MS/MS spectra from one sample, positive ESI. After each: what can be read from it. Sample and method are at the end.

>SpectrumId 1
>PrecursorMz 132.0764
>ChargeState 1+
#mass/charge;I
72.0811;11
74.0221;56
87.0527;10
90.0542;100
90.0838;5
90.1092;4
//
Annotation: Ion C4H10N3O2+, likely [M+H]+ of C4H9N3O2; structure open. A better scan would help confirm this. Retention 73 s.
Ranked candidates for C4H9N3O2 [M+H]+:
0.19 Creatine, CN(CC(=O)O)C(=N)N
0.03 2-carbamimidamidopropanoic acid, CC(NC(=N)N)C(=O)O
0.78 something else

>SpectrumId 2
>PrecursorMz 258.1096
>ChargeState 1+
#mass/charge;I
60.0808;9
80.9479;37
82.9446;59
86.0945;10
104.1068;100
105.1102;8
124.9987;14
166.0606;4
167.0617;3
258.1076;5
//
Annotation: The ion is C8H21NO6P+. Class: Glycerophospholipids. A better scan would help confirm this. Retention 73 s.

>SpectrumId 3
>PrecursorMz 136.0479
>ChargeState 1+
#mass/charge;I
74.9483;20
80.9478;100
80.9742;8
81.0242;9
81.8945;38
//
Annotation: Tentative composition C4H7N3NaO+. Another ion of the same compound would help confirm this. Some main peaks are unassigned, so the spectrum may be mixed. Retention 76 s.

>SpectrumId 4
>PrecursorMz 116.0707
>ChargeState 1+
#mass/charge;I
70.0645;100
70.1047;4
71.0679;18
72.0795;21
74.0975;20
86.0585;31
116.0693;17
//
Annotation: Neutral losses: CH2O2 to 70.0645. Ion C5H10NO2+, likely [M+H]+ of C5H9NO2; structure open. Class: Carboxylic acids and derivatives. A better scan would help confirm this. Retention 76 s.
Ranked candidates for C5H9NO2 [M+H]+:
0.39 Proline, O=C(O)C1CCCN1
0.04 Allylglycine, C=CCC(N)C(=O)O
0.57 something else

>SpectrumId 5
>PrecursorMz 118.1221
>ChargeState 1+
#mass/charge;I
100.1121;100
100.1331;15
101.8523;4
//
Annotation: Neutral losses: H2O to 100.1121. Ion C6H16NO+, likely [M+H]+ of C6H15NO; structure open. Class: Organonitrogen compounds. A better scan would help confirm this. Retention 78 s.
Ranked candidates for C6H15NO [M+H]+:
0.19 N,N-Diethylethanolamine, CCN(CC)CCO
0.81 something else

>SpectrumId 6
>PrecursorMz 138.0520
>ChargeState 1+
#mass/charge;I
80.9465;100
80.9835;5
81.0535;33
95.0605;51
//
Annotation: Tentative composition C5H9NNaO2+. Another ion of the same compound would help confirm this. Some main peaks are unassigned, so the spectrum may be mixed. Retention 79 s.

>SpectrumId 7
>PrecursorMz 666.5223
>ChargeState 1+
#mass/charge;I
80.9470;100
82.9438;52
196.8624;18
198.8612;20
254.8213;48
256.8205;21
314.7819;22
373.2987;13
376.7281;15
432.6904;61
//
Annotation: Likely inorganic or metal-containing ion. Retention 79 s.

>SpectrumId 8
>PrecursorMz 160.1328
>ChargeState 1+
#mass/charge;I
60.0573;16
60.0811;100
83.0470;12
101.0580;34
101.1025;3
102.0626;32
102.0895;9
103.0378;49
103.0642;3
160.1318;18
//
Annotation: The ion is C8H18NO2+. A better scan would help confirm this. Retention 81 s.

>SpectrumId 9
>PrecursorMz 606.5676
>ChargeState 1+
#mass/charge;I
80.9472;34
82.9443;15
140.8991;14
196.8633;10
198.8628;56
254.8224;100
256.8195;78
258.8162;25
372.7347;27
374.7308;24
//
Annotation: Likely inorganic or metal-containing ion. Retention 81 s.

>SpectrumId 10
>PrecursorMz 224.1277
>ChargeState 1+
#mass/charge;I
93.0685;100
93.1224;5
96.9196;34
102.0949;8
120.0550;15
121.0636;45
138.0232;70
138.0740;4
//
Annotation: Tentative composition C12H18NO3+. Retention 81 s.

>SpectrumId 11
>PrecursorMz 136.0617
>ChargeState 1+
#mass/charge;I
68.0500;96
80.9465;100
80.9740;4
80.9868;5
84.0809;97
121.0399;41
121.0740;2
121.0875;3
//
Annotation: Tentative composition C5H6N5+. A better scan would help confirm this. Some main peaks are unassigned, so the spectrum may be mixed. Retention 84 s.

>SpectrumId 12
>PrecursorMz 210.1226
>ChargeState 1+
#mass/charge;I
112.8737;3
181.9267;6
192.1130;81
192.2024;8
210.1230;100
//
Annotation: Neutral losses: H2O to 192.1130. Ion C10H16N3O2+, likely [M+H]+ of C10H15N3O2; structure open. A better scan would help confirm this. Retention 84 s.

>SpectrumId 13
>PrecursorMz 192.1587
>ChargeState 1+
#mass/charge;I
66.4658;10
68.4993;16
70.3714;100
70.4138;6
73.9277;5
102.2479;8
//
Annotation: Tentative composition C9H22NO3+. A better scan would help confirm this. Some main peaks are unassigned, so the spectrum may be mixed. Retention 87 s.

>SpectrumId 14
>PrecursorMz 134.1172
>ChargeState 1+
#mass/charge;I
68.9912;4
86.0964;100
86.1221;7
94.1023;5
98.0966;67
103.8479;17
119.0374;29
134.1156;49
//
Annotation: Neutral losses: 2 H2O to 98.0966. Ion C6H16NO2+, likely [M+H]+ of C6H15NO2; structure open. Retention 89 s.

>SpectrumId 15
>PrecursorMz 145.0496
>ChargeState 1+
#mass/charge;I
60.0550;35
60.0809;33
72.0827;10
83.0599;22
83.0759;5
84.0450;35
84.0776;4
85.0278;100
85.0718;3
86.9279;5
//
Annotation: Neutral losses: C2H4O2 to 85.0278. Tentative composition C6H9O4+. Some main peaks are unassigned, so the spectrum may be mixed. Retention 89 s.

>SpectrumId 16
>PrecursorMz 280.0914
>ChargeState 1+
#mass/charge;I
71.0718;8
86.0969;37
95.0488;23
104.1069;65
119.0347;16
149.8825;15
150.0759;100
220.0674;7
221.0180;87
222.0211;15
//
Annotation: Neutral losses: C3H9N to 221.0180. The ion is C8H20NNaO6P+. Class: Glycerophospholipids. Retention 92 s.

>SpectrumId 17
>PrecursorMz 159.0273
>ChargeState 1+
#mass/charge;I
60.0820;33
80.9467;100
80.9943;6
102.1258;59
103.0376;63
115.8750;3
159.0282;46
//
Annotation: Tentative composition C5H4N4NaO+. Some main peaks are unassigned, so the spectrum may be mixed. Retention 94 s.

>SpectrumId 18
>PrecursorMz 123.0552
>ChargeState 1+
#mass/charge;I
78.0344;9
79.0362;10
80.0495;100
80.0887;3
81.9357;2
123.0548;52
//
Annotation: Neutral losses: HNCO to 80.0495. Likely Nicotinamide, NC(=O)c1cccnc1 (C6H6N2O, [M+H]+). Class: Pyridines and derivatives. Retention 95 s.
Ranked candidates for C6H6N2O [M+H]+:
0.86 Nicotinamide, NC(=O)c1cccnc1
0.14 something else

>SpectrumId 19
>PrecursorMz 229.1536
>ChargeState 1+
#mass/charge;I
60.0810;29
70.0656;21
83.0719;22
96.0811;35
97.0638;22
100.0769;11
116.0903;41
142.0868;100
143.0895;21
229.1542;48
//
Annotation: Tentatively Tmap, CC(C(=O)N1CCCC1C(=O)[O-])[N+](C)(C)C (C11H21N2O3, [M]+). Class: Carboxylic acids and derivatives. A better scan would help confirm this. Retention 95 s.
Ranked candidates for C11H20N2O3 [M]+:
0.65 Tmap, CC(C(=O)N1CCCC1C(=O)[O-])[N+](C)(C)C
0.35 something else

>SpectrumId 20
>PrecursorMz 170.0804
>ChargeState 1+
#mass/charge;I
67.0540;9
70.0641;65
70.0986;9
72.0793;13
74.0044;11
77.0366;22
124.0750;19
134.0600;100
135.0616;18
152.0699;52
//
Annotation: Neutral losses: H2O to 152.0699, 2 H2O to 134.0600, CH2O2 to 124.0750. Ion C8H12NO3+, likely [M+H]+ of C8H11NO3; structure open. Retention 97 s.
Ranked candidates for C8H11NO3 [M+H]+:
0.44 pyridoxine, Cc1ncc(CO)c(CO)c1O
0.56 something else

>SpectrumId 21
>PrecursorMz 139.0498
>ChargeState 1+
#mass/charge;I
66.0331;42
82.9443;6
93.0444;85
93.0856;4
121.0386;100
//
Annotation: Neutral losses: H2O to 121.0386, CH2O2 to 93.0444. Likely Urocanic acid, O=C(O)C=Cc1cnc[nH]1 (C6H6N2O2, [M+H]+). Class: Azoles. Retention 97 s.
Ranked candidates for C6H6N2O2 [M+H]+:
0.86 Urocanic acid, O=C(O)C=Cc1cnc[nH]1
0.14 something else

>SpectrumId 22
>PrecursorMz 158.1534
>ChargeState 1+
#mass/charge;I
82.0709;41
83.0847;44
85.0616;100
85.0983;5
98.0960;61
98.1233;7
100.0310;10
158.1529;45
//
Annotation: Ion C9H20NO+, likely [M+H]+ of C9H19NO; structure open. Retention 98 s.

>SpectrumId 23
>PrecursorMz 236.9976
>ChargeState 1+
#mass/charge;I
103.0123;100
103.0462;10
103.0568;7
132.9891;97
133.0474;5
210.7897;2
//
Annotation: Likely inorganic or metal-containing ion. A better scan would help confirm this. Retention 98 s.

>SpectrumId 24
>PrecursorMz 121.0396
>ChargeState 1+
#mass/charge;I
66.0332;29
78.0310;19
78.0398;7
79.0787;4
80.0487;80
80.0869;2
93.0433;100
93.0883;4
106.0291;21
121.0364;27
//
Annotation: The ion is C6H5N2O+. A better scan would help confirm this. Retention 98 s.

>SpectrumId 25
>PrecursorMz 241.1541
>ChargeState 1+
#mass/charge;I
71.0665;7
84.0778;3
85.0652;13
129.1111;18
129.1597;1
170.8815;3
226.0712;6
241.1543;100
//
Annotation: Tentative composition C12H21N2O3+. A better scan would help confirm this. Retention 100 s.

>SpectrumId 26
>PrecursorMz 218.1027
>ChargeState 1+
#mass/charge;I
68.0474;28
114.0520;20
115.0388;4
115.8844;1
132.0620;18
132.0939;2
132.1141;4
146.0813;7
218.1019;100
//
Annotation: Tentative composition C9H16NO5+. A better scan would help confirm this. Retention 100 s.

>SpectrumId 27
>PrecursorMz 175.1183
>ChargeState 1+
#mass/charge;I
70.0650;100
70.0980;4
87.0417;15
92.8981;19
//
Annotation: Ion C6H15N4O2+, likely [M+H]+ of C6H14N4O2; structure open. Class: Carboxylic acids and derivatives. Retention 100 s.
Ranked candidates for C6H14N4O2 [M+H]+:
0.26 Arginine, NC(N)=NCCCC(N)C(=O)O
0.74 something else

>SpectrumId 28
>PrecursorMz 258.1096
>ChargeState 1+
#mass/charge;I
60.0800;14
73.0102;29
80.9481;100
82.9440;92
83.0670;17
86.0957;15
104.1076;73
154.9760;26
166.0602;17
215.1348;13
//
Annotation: The ion is C8H21NO6P+. A better scan would help confirm this. Some main peaks are unassigned, so the spectrum may be mixed. Retention 103 s.

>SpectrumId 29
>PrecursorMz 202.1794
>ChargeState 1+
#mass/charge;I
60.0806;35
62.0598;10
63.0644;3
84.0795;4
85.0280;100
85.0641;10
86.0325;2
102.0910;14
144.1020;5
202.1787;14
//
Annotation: Tentatively 4-Hydroxy-1-(2-hydroxyethyl)-2,2,6,6-tetramethylpiperidine, CC1(C)CC(O)CC(C)(C)N1CCO or a related isomer (C11H23NO2, [M+H]+). Retention 105 s.
Ranked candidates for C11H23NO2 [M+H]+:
0.36 4-Hydroxy-1-(2-hydroxyethyl)-2,2,6,6-tetramethylpiperidine, CC1(C)CC(O)CC(C)(C)N1CCO
0.09 1-(2-hydroxyethyl)-2,2,5,5-tetramethylpiperidin-4-ol, CC1(C)CN(CCO)C(C)(C)CC1O
0.04 1-hydroxy-2,2,6-trimethyl-6-propylpiperidin-4-ol, CCCC1(C)CC(O)CC(C)(C)N1O
0.03 1-(2-hydroxyethyl)-2,2,5,6-tetramethylpiperidin-4-ol, CC1C(O)CC(C)(C)N(CCO)C1C
0.03 1-(2-hydroxyethyl)-2,2,6,6-tetramethylpiperidin-3-ol, CC1(C)CCC(O)C(C)(C)N1CCO
0.45 something else

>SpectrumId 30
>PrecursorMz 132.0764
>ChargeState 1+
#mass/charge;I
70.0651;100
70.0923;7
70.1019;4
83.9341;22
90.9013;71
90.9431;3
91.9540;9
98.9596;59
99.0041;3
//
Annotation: Tentative composition C4H10N3O2+. Some main peaks are unassigned, so the spectrum may be mixed. Retention 106 s.

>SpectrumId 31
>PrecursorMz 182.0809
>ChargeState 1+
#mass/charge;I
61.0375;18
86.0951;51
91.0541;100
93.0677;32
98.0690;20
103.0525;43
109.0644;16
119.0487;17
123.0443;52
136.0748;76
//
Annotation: Neutral losses: CH2O2 to 136.0748. Ion C9H12NO3+, likely [M+H]+ of C9H11NO3; structure open. Retention 108 s.
Ranked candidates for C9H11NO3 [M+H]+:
0.09 Tyrosine, NC(Cc1ccc(O)cc1)C(=O)O
0.04 3-Hydroxyphenylalanine, NC(Cc1cccc(O)c1)C(=O)O
0.04 o-Tyrosine, NC(Cc1ccccc1O)C(=O)O
0.83 something else

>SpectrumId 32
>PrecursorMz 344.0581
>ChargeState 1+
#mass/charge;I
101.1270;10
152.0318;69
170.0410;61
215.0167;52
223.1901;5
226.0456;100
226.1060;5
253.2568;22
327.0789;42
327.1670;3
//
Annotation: Neutral losses: C5H7NO3 to 215.0167. Tentative composition C11H15NNaO10+. A better scan would help confirm this. Retention 108 s.

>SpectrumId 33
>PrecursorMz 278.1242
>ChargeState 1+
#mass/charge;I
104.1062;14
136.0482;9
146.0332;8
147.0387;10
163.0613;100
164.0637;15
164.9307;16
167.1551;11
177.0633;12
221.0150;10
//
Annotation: Tentatively Queuine, Nc1nc2[nH]cc(CNC3C=CC(O)C3O)c2c(=O)[nH]1 (C12H15N5O3, [M+H]+). Class: Pyrrolopyrimidines. Retention 108 s.
Ranked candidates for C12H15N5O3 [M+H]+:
0.62 Queuine, Nc1nc2[nH]cc(CNC3C=CC(O)C3O)c2c(=O)[nH]1
0.38 something else

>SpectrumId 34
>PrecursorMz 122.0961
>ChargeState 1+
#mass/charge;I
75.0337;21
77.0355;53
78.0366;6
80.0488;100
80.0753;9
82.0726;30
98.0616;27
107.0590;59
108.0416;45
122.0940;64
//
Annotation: Neutral losses: C3H6 to 80.0488. Formula: undetermined. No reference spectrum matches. Retention 109 s.

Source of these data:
Sample origin: Homo sapiens
Instrument: 6540 Q-TOF LC/MS
Preparation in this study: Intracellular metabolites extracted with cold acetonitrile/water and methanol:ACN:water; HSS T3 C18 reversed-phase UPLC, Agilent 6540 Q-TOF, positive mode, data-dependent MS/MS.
Run details: treatment: IL-12/IL-18 plus anti-CD3/CD28; time: 16 h; material: MAIT cells (CD161+ TCR Va7.2+), intracellular extract
Title: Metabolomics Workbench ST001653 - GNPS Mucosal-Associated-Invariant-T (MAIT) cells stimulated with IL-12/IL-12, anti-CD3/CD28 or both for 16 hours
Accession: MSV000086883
